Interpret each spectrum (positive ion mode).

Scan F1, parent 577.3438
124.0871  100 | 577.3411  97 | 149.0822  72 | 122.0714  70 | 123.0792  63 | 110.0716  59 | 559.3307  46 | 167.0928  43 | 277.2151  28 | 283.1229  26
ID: By mass alone: 167.0928 C7H11N4O+, 149.0822 C7H9N4+, 124.0871 C6H10N3+, 122.0714 C6H8N3+. It comes off at 4.9 min.

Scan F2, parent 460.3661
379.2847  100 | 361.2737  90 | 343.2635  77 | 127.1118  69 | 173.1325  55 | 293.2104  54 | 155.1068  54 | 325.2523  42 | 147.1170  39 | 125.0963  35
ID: By mass alone: 173.1325 C13H17+, 155.1068 C9H15O2+, 147.1170 C11H15+, 127.1118 C8H15O+, 125.0963 C8H13O+. It comes off at 5.0 min.

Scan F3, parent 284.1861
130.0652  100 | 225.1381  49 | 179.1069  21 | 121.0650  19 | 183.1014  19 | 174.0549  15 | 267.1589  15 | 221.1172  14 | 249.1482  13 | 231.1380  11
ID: Best ion formula, uncertain: C15H26NO4+. Estimated probability 0.59. It comes off at 5.0 min.
Peak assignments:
- 267.1589 C15H23O4+ (loss of NH3)
- 249.1482 C15H21O3+ (loss of H2O + NH3)
- 231.1380 C15H19O2+ (loss of 2 H2O + NH3)
- 221.1172 C13H17O3+ (loss of C2H9NO)
- 183.1014 C10H15O3+ (loss of C5H11NO)
- 179.1069 C11H15O2+ (loss of C4H11NO2)
- 130.0652 C9H8N+ (loss of C6H18O4)
- 121.0650 C8H9O+ (loss of C7H17NO3)

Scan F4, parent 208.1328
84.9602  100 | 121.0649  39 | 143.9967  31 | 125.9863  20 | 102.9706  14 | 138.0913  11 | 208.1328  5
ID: Composition C12H18NO2+; not identified further. Some main peaks are unassigned, so the spectrum may be mixed. It comes off at 5.0 min.

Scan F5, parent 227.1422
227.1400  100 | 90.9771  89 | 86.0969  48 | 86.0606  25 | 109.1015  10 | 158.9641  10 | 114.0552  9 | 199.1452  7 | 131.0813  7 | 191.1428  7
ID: By mass alone: 109.1015 C8H13+. It comes off at 5.0 min.

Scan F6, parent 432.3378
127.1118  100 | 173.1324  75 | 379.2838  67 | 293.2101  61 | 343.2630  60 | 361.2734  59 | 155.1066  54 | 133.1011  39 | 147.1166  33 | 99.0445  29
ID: By mass alone: 173.1324 C13H17+, 155.1066 C9H15O2+, 147.1166 C11H15+, 133.1011 C10H13+, 127.1118 C8H15O+, 99.0445 C5H7O2+. It comes off at 5.0 min.

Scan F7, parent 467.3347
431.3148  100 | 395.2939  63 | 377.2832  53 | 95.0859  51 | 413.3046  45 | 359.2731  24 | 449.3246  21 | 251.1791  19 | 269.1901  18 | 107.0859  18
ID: Ion C27H47O6+, likely [M+H]+ of C27H46O6; structure open. Estimated probability 0.80. It comes off at 5.1 min.
Peak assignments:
- 449.3246 C27H45O5+ (loss of H2O)
- 431.3148 C27H43O4+ (loss of 2 H2O)
- 413.3046 C27H41O3+ (loss of 3 H2O)
- 395.2939 C27H39O2+ (loss of H8O4)
- 377.2832 C27H37O+ (loss of H10O5)
- 251.1791 C19H23+
- 107.0859 C8H11+
- 95.0859 C7H11+

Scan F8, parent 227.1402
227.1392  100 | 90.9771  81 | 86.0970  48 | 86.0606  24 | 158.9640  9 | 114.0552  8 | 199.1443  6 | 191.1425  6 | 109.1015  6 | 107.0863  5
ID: Ion C11H19N2O3+, likely [M+H]+ of C11H18N2O3; structure open. It comes off at 5.1 min.

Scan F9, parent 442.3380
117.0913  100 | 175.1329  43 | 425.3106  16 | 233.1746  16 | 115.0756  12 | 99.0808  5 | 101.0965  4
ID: [M+NH4]+ of C21H44O8, probably PPG (7), CC(O)COC(C)COC(C)COC(C)COC(C)COC(C)COC(C)CO. Class: Organooxygen compounds. Estimated probability 0.76. It comes off at 5.1 min.
Peak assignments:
- 425.3106 C21H45O8+ (loss of NH3)
- 233.1746 C12H25O4+
- 175.1329 C9H19O3+
- 117.0913 C6H13O2+
- 115.0756 C6H11O2+
- 101.0965 C6H13O+
- 99.0808 C6H11O+
Candidates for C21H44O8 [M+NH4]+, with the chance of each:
- 0.76 PPG (7), CC(O)COC(C)COC(C)COC(C)COC(C)COC(C)COC(C)CO
- 0.04 CC(O)COCC(C)OCC(C)OCC(C)OCC(C)OCC(C)OCC(C)O
- 0.20 not listed

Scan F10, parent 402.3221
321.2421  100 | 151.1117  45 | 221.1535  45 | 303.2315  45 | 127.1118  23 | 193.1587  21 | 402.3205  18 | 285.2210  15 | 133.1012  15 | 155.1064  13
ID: Best ion formula, uncertain: C22H44NO5+. This scan alone may not settle the call. Estimated probability 0.84. It comes off at 5.2 min.
Peak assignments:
- 402.3205 precursor
- 321.2421 C20H33O3+ (loss of C2H11NO2)
- 303.2315 C20H31O2+ (loss of C2H13NO3)
- 285.2210 C20H29O+ (loss of C2H15NO4)
- 221.1535 C14H21O2+ (loss of C8H23NO3)
- 193.1587 C13H21O+
- 155.1064 C9H15O2+
- 151.1117 C10H15O+
- 133.1012 C10H13+
- 127.1118 C8H15O+

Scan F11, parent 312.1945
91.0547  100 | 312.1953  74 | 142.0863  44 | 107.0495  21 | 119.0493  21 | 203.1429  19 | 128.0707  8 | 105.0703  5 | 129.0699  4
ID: Best ion formula, uncertain: C20H26NO2+. Estimated probability 0.50. It comes off at 5.2 min.
Peak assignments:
- 312.1953 precursor
- 203.1429 C14H19O+ (loss of C6H7NO)
- 142.0863 C7H12NO2+ (loss of C13H14)
- 129.0699 C10H9+ (loss of C10H17NO2)
- 128.0707 C6H10NO2+ (loss of C14H16)
- 119.0493 C8H7O+ (loss of C12H19NO)
- 107.0495 C7H7O+
- 105.0703 C8H9+
- 91.0547 C7H7+
Candidates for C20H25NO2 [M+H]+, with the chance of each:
- 0.06 4-heptyl-N-(2-hydroxyphenyl)benzamide, CCCCCCCc1ccc(C(=O)Nc2ccccc2O)cc1
- 0.05 CCCCCCCc1ccc(C(=O)Nc2ccc(O)cc2)cc1 (in silico)
- 0.89 not listed

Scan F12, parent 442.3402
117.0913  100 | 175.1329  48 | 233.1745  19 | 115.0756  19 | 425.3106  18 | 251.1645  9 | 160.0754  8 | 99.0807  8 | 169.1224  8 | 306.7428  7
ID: By mass alone: 169.1224 C10H17O2+, 117.0913 C6H13O2+, 115.0756 C6H11O2+, 99.0807 C6H11O+. It comes off at 5.2 min.

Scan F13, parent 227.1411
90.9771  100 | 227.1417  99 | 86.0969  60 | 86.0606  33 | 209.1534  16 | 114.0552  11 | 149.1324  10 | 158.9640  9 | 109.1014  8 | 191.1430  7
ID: By mass alone: 149.1324 C11H17+, 114.0552 C5H8NO2+, 109.1014 C8H13+, 86.0969 C5H12N+, 86.0606 C4H8NO+. Commonly read as 86.0969 (leucine or isoleucine immonium), though other structures fit. It comes off at 5.2 min.

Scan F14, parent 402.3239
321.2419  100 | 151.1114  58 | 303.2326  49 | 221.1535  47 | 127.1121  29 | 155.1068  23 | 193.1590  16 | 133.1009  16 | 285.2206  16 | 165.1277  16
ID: By mass alone: 165.1277 C11H17O+, 155.1068 C9H15O2+, 133.1009 C10H13+, 127.1121 C8H15O+. It comes off at 5.3 min.

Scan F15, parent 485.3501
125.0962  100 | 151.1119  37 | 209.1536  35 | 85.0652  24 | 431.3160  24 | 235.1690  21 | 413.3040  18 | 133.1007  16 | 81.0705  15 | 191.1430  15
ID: Best ion formula, uncertain: C27H49O7+. Estimated probability 0.63. It comes off at 5.3 min.
Peak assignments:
- 431.3160 C27H43O4+ (loss of 3 H2O)
- 413.3040 C27H41O3+ (loss of H8O4)
- 235.1690 C15H23O2+
- 209.1536 C13H21O2+
- 191.1430 C13H19O+
- 151.1119 C10H15O+
- 133.1007 C10H13+
- 125.0962 C8H13O+
- 85.0652 C5H9O+
- 81.0705 C6H9+

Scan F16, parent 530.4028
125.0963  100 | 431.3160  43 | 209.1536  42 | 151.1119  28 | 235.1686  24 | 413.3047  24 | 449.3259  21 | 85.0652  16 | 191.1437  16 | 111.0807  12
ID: Ion C29H56NO7+, likely [M+NH4]+ of C29H52O7; structure open. Estimated probability 0.78. It comes off at 5.3 min.
Peak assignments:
- 449.3259 C27H45O5+ (loss of C2H11NO2)
- 431.3160 C27H43O4+ (loss of C2H13NO3)
- 413.3047 C27H41O3+ (loss of C2H15NO4)
- 235.1686 C15H23O2+
- 209.1536 C13H21O2+
- 191.1437 C13H19O+
- 151.1119 C10H15O+
- 125.0963 C8H13O+
- 111.0807 C7H11O+
- 85.0652 C5H9O+

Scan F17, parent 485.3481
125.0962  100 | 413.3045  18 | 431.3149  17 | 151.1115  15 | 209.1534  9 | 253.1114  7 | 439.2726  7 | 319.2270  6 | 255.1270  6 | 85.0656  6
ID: Best ion formula, uncertain: C27H49O7+. Estimated probability 0.63. It comes off at 5.4 min.
Peak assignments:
- 431.3149 C27H43O4+ (loss of 3 H2O)
- 413.3045 C27H41O3+ (loss of H8O4)
- 209.1534 C13H21O2+
- 151.1115 C10H15O+
- 125.0962 C8H13O+
- 85.0656 C5H9O+

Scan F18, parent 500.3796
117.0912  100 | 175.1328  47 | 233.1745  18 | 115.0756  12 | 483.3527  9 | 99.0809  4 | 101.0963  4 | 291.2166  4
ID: [M+NH4]+ of C24H50O9, probably PPG (8), CC(O)COC(C)COC(C)COC(C)COC(C)COC(C)COC(C)COC(C)CO. Estimated probability 0.77. It comes off at 5.4 min.
Peak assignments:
- 483.3527 C24H51O9+ (loss of NH3)
- 233.1745 C12H25O4+
- 175.1328 C9H19O3+
- 117.0912 C6H13O2+
- 115.0756 C6H11O2+
- 101.0963 C6H13O+
- 99.0809 C6H11O+
Candidates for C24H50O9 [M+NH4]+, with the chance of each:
- 0.77 PPG (8), CC(O)COC(C)COC(C)COC(C)COC(C)COC(C)COC(C)COC(C)CO
- 0.05 OCCCOCCCOCCCOCCCOCCCOCCCOCCCOCCCO
- 0.04 CC(O)COC(C)COC(C)COC(C)COCC(C)OCC(C)OCC(C)OCC(C)O
- 0.14 not listed

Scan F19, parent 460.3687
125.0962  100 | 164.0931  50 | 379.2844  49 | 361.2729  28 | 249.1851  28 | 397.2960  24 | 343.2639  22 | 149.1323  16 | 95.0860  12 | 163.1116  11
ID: By mass alone: 164.0931 C7H10N5+, 163.1116 C11H15O+, 149.1323 C11H17+, 125.0962 C8H13O+, 95.0860 C7H11+. It comes off at 5.6 min.

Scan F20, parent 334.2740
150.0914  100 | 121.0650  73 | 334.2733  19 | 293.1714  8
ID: Ion C21H36NO2+, likely [M+H]+ of C21H35NO2; structure open. Class: Phenols. Estimated probability 0.78. It comes off at 5.6 min.
Peak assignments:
- 334.2733 precursor
- 150.0914 C9H12NO+ (loss of C12H24O)
- 121.0650 C8H9O+
Candidates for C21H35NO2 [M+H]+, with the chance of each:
- 0.12 CCCCCCCCCCC(=O)CCNCCc1ccc(O)cc1 (in silico)
- 0.88 not listed

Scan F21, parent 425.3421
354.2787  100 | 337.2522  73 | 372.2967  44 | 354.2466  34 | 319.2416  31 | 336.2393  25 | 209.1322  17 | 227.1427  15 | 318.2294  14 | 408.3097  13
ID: No annotation. It comes off at 5.6 min.

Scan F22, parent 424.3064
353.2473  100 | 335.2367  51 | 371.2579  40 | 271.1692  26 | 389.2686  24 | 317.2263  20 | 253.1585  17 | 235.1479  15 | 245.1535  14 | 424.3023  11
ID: Tentatively 7-Ketodeoxycholic acid, CC(CCC(=O)O)C1CCC2C3C(=O)CC4CC(O)CCC4(C)C3CC(O)C12C (C24H38O5, [M+NH4]+). Estimated probability 0.66. It comes off at 5.6 min.
Peak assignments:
- 424.3023 precursor
- 389.2686 C24H37O4+ (loss of H2O + NH3)
- 371.2579 C24H35O3+ (loss of 2 H2O + NH3)
- 353.2473 C24H33O2+ (loss of H9NO3)
- 335.2367 C24H31O+ (loss of H11NO4)
Candidates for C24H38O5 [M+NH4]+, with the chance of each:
- 0.66 7-Ketodeoxycholic acid, CC(CCC(=O)O)C1CCC2C3C(=O)CC4CC(O)CCC4(C)C3CC(O)C12C
- 0.34 not listed

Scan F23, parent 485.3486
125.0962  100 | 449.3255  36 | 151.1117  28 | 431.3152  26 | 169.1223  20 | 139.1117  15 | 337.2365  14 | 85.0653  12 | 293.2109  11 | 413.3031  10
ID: Best ion formula, uncertain: C27H49O7+. Estimated probability 0.63. It comes off at 5.6 min.
Peak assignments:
- 449.3255 C27H45O5+ (loss of 2 H2O)
- 431.3152 C27H43O4+ (loss of 3 H2O)
- 337.2365 C20H33O4+ (loss of C7H16O3)
- 293.2109 C18H29O3+ (loss of C9H20O4)
- 169.1223 C10H17O2+
- 151.1117 C10H15O+
- 139.1117 C9H15O+
- 125.0962 C8H13O+
- 85.0653 C5H9O+

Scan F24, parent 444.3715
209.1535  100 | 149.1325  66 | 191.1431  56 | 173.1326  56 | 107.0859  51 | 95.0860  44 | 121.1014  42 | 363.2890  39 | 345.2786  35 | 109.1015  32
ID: By mass alone: 173.1326 C13H17+, 149.1325 C11H17+, 121.1014 C9H13+, 109.1015 C8H13+, 107.0859 C8H11+, 95.0860 C7H11+. It comes off at 5.7 min.

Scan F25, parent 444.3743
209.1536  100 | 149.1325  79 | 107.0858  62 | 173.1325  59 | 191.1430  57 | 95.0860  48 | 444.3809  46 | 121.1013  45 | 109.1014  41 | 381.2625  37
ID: By mass alone: 173.1325 C13H17+, 149.1325 C11H17+, 121.1013 C9H13+, 109.1014 C8H13+, 107.0858 C8H11+, 95.0860 C7H11+. It comes off at 5.7 min.

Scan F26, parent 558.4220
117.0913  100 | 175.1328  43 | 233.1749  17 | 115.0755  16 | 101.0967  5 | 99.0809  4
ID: Tentatively PPG (9), CC(O)COC(C)COC(C)COC(C)COC(C)COC(C)COC(C)COC(C)COC(C)CO (C27H56O10, [M+NH4]+). Class: Organooxygen compounds. Estimated probability 0.66. It comes off at 5.7 min.
Peak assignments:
- 233.1749 C12H25O4+
- 175.1328 C9H19O3+
- 117.0913 C6H13O2+
- 115.0755 C6H11O2+
- 101.0967 C6H13O+
- 99.0809 C6H11O+
Candidates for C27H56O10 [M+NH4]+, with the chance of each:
- 0.66 PPG (9), CC(O)COC(C)COC(C)COC(C)COC(C)COC(C)COC(C)COC(C)COC(C)CO
- 0.34 not listed

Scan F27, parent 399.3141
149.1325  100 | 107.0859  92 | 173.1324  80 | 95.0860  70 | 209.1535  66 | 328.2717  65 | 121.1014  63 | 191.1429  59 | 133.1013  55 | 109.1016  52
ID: By mass alone: 173.1324 C13H17+, 149.1325 C11H17+, 133.1013 C10H13+, 121.1014 C9H13+, 109.1016 C8H13+, 107.0859 C8H11+, 95.0860 C7H11+. It comes off at 5.7 min.

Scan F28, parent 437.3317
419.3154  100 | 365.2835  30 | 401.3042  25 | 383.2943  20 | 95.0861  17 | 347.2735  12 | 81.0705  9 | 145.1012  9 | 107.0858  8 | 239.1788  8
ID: By mass alone: 145.1012 C11H13+, 107.0858 C8H11+, 95.0861 C7H11+, 81.0705 C6H9+. It comes off at 5.8 min.

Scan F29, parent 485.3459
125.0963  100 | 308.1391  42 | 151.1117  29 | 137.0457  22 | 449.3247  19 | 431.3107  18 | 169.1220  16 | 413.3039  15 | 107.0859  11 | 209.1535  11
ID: Best ion formula, uncertain: C27H49O7+. Estimated probability 0.63. It comes off at 5.8 min.
Peak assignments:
- 449.3247 C27H45O5+ (loss of 2 H2O)
- 413.3039 C27H41O3+ (loss of H8O4)
- 209.1535 C13H21O2+
- 169.1220 C10H17O2+
- 151.1117 C10H15O+
- 125.0963 C8H13O+
- 107.0859 C8H11+

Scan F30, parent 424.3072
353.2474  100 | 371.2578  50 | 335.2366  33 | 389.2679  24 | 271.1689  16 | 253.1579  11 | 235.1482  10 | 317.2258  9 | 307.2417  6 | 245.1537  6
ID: Tentatively 3-alpha-7-beta-12-keto, CC(CCC(=O)O)C1CCC2C3C(O)CC4CC(O)CCC4(C)C3CC(=O)C12C (C24H38O5, [M+NH4]+). Estimated probability 0.52. It comes off at 5.8 min.
Peak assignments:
- 389.2679 C24H37O4+ (loss of H2O + NH3)
- 371.2578 C24H35O3+ (loss of 2 H2O + NH3)
- 353.2474 C24H33O2+ (loss of H9NO3)
- 335.2366 C24H31O+ (loss of H11NO4)
- 307.2417 C23H31+ (loss of CH11NO5)
Candidates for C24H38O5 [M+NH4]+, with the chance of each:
- 0.52 3-alpha-7-beta-12-keto, CC(CCC(=O)O)C1CCC2C3C(O)CC4CC(O)CCC4(C)C3CC(=O)C12C
- 0.04 CC(CCC(=O)O)C1CCC2C3CC(O)C4CC(O)CCC4(C)C3CC(=O)C12C
- 0.44 not listed

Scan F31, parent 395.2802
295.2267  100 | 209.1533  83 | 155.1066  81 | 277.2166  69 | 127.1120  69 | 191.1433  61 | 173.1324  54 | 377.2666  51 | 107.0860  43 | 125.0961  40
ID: Composition C23H39O5+; not identified further. This scan alone may not settle the call. Estimated probability 0.91. It comes off at 5.8 min.
Peak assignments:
- 295.2267 C18H31O3+ (loss of C5H8O2)
- 277.2166 C18H29O2+ (loss of C5H10O3)
- 209.1533 C13H21O2+ (loss of C10H18O3)
- 191.1433 C13H19O+
- 173.1324 C13H17+
- 155.1066 C9H15O2+
- 127.1120 C8H15O+
- 125.0961 C8H13O+
- 107.0860 C8H11+

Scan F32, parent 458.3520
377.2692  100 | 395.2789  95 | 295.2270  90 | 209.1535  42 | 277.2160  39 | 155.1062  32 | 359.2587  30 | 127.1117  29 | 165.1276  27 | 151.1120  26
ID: By mass alone: 165.1276 C11H17O+, 151.1120 C10H15O+, 127.1117 C8H15O+. It comes off at 5.9 min.

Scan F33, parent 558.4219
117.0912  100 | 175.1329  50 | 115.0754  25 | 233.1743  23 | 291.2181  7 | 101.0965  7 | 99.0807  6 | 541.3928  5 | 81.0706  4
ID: Tentatively PPG (9), CC(O)COC(C)COC(C)COC(C)COC(C)COC(C)COC(C)COC(C)COC(C)CO (C27H56O10, [M+NH4]+). Estimated probability 0.66. It comes off at 5.9 min.
Peak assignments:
- 541.3928 C27H57O10+ (loss of NH3)
- 233.1743 C12H25O4+
- 175.1329 C9H19O3+
- 117.0912 C6H13O2+
- 115.0754 C6H11O2+
- 101.0965 C6H13O+
- 99.0807 C6H11O+
- 81.0706 C6H9+
Candidates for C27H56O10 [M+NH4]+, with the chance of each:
- 0.66 PPG (9), CC(O)COC(C)COC(C)COC(C)COC(C)COC(C)COC(C)COC(C)COC(C)CO
- 0.34 not listed

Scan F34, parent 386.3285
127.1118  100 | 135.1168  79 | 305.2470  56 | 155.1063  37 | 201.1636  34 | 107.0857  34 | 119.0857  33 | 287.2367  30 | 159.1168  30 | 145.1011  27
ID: By mass alone: 159.1168 C12H15+, 145.1011 C11H13+, 135.1168 C10H15+, 127.1118 C8H15O+, 119.0857 C9H11+, 107.0857 C8H11+. It comes off at 5.9 min.

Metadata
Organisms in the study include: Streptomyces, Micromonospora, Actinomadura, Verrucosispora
Acquired on: Q Exactive
Preparation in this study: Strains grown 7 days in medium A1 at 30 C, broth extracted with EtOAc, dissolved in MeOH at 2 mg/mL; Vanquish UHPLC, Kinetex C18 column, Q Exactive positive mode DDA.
Run details: medium: medium A1; method: Q Exactive, C18, positive mode; material: bacterial culture crude extract; extract: ethyl acetate; time: 7 days; strain: PTE-039
Data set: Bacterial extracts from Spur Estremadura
